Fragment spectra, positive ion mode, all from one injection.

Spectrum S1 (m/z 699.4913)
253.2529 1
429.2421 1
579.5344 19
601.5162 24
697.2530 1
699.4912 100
Ion C37H73NaO8P+, likely [M+Na]+ of C37H73O8P; structure open. Confidence 0.80. RT 471 s.
Peaks:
579.5344 = C35H72NaO4+
601.5162 = C37H70NaO4+ (H3PO4 lost)
699.4912 = precursor

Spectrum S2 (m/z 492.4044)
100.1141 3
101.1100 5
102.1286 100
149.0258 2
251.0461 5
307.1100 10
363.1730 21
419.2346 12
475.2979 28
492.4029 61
Ion formula probably C30H54NO4+. This spectrum alone may not be enough to confirm it. Confidence 0.69. RT 460 s.

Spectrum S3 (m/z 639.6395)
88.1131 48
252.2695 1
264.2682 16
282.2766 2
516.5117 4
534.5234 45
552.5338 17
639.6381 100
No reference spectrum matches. Candidate ion formulas, none certain: C40H83N2O3+ (59% of fragment height). Small ions: 88.1131 C5H14N+. RT 426 s.

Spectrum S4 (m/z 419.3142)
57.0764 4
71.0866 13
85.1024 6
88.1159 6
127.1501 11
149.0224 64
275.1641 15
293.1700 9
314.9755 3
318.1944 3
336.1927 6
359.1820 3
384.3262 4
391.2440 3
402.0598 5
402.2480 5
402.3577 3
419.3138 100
Ion formula probably C26H43O4+. This spectrum alone may not be enough to confirm it. Confidence 0.58. RT 470 s.
Candidates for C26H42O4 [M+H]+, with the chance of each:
Diisononyl phthalate, CC(C)CCCCCCOC(=O)c1ccccc1C(=O)OCCCCCCC(C)C, p=0.21
Bis(3,5,5-trimethylhexyl) phthalate, CC(CCOC(=O)c1ccccc1C(=O)OCCC(C)CC(C)(C)C)CC(C)(C)C, p=0.05
none of these, p=0.74
Peaks:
71.0866 = C5H11+
149.0224 = C8H5O3+
275.1641 = C17H23O3+
419.3138 = precursor

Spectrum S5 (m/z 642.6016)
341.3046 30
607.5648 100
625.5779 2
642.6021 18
Ion formula probably C39H80NO5+. RT 531 s.
Peaks:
341.3046 = C21H41O3+
607.5648 = C39H75O4+ (H2O + NH3 lost)
642.6021 = precursor

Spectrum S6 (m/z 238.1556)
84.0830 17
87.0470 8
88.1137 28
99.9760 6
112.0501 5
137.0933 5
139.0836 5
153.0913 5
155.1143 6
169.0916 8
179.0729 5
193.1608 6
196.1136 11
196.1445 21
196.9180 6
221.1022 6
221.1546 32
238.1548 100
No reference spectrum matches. Formula: undetermined. Precursor loses C2H2O to 196.1445. Small ions: 112.0501 C4H6N3O+. RT 488 s.

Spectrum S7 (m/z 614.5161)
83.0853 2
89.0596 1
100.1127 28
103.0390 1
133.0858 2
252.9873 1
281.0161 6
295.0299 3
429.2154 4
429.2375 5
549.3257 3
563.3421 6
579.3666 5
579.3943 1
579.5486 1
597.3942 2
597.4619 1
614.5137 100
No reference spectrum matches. Formula: undetermined. Small ions: 100.1127 C6H14N+, 83.0853 C6H11+. RT 439 s.

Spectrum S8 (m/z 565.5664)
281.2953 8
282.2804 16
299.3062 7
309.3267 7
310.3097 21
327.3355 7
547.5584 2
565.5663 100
[M+H]+ of C36H72N2O2; probably N-[2-(hexadecanoylamino)ethyl]octadecanamide, CCCCCCCCCCCCCCCCCC(=O)NCCNC(=O)CCCCCCCCCCCCCCC or a near isomer. Confidence 0.73. RT 462 s.
Candidates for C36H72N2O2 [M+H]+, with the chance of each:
N-[2-(hexadecanoylamino)ethyl]octadecanamide, CCCCCCCCCCCCCCCCCC(=O)NCCNC(=O)CCCCCCCCCCCCCCC, p=0.73
none of these, p=0.27
Peaks:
281.2953 = C18H37N2+
282.2804 = C18H36NO+
299.3062 = C18H39N2O+
309.3267 = C20H41N2+
310.3097 = C20H40NO+
327.3355 = C20H43N2O+
547.5584 = C36H71N2O+ (H2O lost)
565.5663 = precursor

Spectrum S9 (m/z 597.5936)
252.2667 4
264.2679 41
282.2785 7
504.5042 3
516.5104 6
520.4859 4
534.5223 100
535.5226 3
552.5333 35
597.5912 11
Reads as inorganic or metal-containing ion. Confidence 0.80. RT 428 s.

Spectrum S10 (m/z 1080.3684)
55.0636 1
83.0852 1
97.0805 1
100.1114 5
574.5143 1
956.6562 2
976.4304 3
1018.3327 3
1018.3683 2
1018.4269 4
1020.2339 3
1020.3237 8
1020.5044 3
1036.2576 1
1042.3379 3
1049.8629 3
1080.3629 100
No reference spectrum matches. Formula: undetermined. Small ions: 100.1114 C6H14N+, 83.0852 C6H11+. RT 432 s.

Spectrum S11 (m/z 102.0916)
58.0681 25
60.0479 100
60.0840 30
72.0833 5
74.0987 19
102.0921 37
Ion formula probably C5H12NO+. RT 480 s.

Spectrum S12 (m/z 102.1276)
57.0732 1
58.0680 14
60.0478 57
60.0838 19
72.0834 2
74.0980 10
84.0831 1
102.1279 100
Ion formula probably C6H16N+. RT 470 s.

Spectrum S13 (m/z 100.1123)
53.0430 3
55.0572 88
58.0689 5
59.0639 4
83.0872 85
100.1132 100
Composition C6H14N+; not identified further. RT 485 s.

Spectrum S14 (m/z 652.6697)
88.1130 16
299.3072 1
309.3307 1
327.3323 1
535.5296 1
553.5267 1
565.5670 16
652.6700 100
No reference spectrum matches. Candidate ion formulas, none certain: C46H86N+ (63% of fragment height). Small ions: 88.1130 C5H14N+. RT 463 s.

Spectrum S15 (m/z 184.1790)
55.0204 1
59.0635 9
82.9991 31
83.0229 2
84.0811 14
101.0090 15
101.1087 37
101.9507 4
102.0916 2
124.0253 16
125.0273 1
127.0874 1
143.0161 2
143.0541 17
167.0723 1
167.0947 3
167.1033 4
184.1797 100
Ion formula probably C10H22N3+. Another ion of the same compound would help confirm this. RT 490 s.

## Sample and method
Method: positive mode
Material: lipid standards
Run type: standard
Project: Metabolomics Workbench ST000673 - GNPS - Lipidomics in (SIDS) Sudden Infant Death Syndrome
